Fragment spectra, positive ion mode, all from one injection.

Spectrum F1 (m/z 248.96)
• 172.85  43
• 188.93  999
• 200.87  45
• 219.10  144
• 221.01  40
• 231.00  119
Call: Reads as inorganic or metal-containing ion. It comes off at 1.5 min.

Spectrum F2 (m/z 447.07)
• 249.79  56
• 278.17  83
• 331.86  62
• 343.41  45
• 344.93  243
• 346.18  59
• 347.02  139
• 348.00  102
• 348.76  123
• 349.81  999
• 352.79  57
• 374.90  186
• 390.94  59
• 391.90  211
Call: Reads as inorganic or metal-containing ion. It comes off at 9.5 min.

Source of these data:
Organism or sample type: Okeania plumata
Mass spectrometer: LTQ Advantage Max spectrometer
Study design: Cyanobacterial samples of Okeania plumata analysed by LC-MS/MS for molecular networking on GNPS. The runs appear to be separate collections or isolates with no designed treatment comparison.
Material: cyanobacteria
Method: LTQ Advantage Max
Data set: Cyanobacteria, Okeania plumata
MassIVE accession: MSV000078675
